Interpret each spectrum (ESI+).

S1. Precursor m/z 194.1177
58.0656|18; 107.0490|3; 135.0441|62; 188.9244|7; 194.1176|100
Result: Neutral losses: C3H9N to 135.0441. Fragments: 135.0441 C8H7O2+, 107.0490 C7H7O+, 58.0656 C3H8N+. [M]+ of C11H16NO2; best candidate, uncertain: (4-carboxyphenyl)methyl-trimethylazanium, C[N+](C)(C)Cc1ccc(C(=O)O)cc1. (p = 0.57). It comes off at 91 s.
Ranked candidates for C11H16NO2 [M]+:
  (4-carboxyphenyl)methyl-trimethylazanium, C[N+](C)(C)Cc1ccc(C(=O)O)cc1 (57%)
  (3-carboxyphenyl)methyl-trimethylazanium, C[N+](C)(C)Cc1cccc(C(=O)O)c1 (6%)
  none of these (37%)

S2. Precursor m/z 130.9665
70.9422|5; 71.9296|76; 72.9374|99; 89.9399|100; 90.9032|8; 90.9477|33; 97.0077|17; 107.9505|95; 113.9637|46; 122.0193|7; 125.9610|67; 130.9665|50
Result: Likely iron adduct ion: FeC2H5NO2+. (p = 0.97). It comes off at 94 s.

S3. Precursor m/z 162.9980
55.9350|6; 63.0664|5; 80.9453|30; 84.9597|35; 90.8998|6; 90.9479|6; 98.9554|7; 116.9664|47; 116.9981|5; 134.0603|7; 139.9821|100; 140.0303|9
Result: Reads as inorganic or metal-containing ion. (p = 0.80). It comes off at 97 s.

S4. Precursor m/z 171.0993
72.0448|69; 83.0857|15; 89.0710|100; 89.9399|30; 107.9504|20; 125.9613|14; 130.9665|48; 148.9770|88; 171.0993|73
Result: No confident formula. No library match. It comes off at 97 s.

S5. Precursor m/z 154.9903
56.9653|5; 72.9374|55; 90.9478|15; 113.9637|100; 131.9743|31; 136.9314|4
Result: Reads as inorganic or metal-containing ion. (p = 0.80). It comes off at 99 s.

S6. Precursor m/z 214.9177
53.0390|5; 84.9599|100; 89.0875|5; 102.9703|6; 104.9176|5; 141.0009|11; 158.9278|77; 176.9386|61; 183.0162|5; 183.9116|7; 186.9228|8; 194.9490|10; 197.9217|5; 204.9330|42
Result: Reads as inorganic or metal-containing ion. (p = 0.80). It comes off at 100 s.

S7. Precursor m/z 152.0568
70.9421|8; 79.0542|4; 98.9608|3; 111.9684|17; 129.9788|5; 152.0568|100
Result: Composition C5H6N5O+; not identified further. This scan alone may not settle the call. It comes off at 105 s.

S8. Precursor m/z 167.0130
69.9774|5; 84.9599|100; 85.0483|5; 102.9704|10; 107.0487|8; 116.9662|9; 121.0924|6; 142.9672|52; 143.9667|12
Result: Reads as inorganic or metal-containing ion. This scan alone may not settle the call. (p = 0.78). It comes off at 115 s.

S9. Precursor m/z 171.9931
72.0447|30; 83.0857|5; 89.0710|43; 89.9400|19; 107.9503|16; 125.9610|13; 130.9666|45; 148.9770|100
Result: Reads as inorganic or metal-containing ion. (p = 0.80). It comes off at 115 s.

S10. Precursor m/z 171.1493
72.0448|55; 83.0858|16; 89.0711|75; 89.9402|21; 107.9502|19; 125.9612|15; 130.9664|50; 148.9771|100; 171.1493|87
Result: Peaks explained: 89.0711 C3H9N2O+, 72.0448 C3H6NO+. Best ion formula, uncertain: C9H19N2O+. It comes off at 116 s.

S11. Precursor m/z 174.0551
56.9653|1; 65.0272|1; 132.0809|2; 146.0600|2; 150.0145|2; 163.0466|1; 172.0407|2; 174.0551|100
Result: Neutral losses: CO to 146.0600. Likely formula C10H7NO2 ([M+H]+, ion C10H8NO2+). It comes off at 117 s.

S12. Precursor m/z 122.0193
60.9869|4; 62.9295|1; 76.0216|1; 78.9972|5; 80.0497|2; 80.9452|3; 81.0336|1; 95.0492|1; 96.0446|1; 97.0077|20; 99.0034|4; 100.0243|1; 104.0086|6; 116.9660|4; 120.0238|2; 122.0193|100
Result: Neutral losses: H2O to 104.0086. No confident formula. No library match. It comes off at 117 s.

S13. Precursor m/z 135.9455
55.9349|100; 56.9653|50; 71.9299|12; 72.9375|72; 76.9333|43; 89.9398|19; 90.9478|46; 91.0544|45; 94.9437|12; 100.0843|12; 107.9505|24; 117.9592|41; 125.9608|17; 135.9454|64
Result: Reads as inorganic or metal-containing ion. (p = 0.80). It comes off at 117 s.

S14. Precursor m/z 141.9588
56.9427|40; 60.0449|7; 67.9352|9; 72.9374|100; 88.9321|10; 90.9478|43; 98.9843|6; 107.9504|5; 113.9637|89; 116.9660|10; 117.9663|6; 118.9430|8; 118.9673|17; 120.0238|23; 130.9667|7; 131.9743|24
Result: Reads as inorganic or metal-containing ion. (p = 0.80). It comes off at 120 s.

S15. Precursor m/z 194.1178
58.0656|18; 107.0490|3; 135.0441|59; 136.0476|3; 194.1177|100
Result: Neutral losses: C3H9N to 135.0441. Main product ions: 135.0441 C8H7O2+, 107.0490 C7H7O+, 58.0656 C3H8N+. [M]+ of C11H16NO2; best candidate, uncertain: (4-carboxyphenyl)methyl-trimethylazanium, C[N+](C)(C)Cc1ccc(C(=O)O)cc1. (p = 0.58). It comes off at 121 s.
Ranked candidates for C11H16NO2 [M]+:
  (4-carboxyphenyl)methyl-trimethylazanium, C[N+](C)(C)Cc1ccc(C(=O)O)cc1 (58%)
  (3-carboxyphenyl)methyl-trimethylazanium, C[N+](C)(C)Cc1cccc(C(=O)O)c1 (6%)
  none of these (36%)

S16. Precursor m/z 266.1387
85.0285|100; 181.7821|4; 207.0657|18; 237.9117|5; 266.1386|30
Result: Neutral losses: C3H9N to 207.0657. Composition C14H20NO4+; not identified further. This scan alone may not settle the call. (p = 0.95). It comes off at 122 s.

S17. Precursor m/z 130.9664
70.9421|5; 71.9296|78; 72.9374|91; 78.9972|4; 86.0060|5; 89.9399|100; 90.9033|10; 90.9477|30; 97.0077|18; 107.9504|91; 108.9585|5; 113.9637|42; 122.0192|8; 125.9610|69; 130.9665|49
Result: Likely iron adduct ion: FeC2H5NO2+. (p = 0.97). It comes off at 124 s.

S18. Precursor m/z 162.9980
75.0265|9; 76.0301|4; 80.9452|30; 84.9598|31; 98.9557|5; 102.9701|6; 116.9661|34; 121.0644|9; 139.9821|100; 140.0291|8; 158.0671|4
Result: Reads as inorganic or metal-containing ion. (p = 0.80). It comes off at 130 s.

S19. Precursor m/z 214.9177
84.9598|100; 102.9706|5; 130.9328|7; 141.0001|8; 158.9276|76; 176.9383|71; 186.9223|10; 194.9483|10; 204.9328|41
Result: Reads as inorganic or metal-containing ion. (p = 0.80). It comes off at 130 s.

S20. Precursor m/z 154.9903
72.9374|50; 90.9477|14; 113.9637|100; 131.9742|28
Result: Reads as inorganic or metal-containing ion. (p = 0.80). It comes off at 130 s.

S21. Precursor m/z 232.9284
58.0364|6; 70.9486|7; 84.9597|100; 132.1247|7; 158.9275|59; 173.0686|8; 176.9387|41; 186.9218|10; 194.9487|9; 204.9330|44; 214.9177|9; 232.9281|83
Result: Reads as inorganic or metal-containing ion. (p = 0.80). It comes off at 131 s.

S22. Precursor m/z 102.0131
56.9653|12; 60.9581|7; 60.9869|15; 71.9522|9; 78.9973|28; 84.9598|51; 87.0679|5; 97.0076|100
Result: Reads as inorganic or metal-containing ion. (p = 0.80). It comes off at 133 s.

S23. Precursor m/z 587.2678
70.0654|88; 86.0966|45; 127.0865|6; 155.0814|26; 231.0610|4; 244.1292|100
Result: Fragment formulas: 244.1292 C10H18N3O4+, 155.0814 C7H11N2O2+, 86.0966 C5H12N+, 70.0654 C4H8N+. Best ion formula, uncertain: C24H39N6O11+. (p = 0.65). It comes off at 135 s.

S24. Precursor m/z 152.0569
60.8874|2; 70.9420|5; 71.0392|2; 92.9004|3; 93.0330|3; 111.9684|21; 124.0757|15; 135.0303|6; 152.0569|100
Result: Neutral losses: NH3 to 135.0303. Composition C5H6N5O+; not identified further. This scan alone may not settle the call. It comes off at 136 s.

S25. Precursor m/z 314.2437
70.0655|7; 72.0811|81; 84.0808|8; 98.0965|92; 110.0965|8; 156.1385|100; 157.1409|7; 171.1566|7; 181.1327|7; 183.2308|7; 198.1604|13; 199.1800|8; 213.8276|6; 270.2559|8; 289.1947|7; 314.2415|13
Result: Fragment formulas: 199.1800 C11H23N2O+, 198.1604 C10H20N3O+, 156.1385 C9H18NO+, 110.0965 C7H12N+, 98.0965 C6H12N+, 72.0811 C4H10N+. Best ion formula, uncertain: C16H32N3O3+. (p = 0.66). It comes off at 137 s.

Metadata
Sample origin: Mus musculus
Mass spectrometer: Q Exactive
Preparation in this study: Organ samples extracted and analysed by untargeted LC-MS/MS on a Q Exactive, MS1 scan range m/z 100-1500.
Sex: female
Material: lung
Title: ABX 3D Mouse Plates 22-28
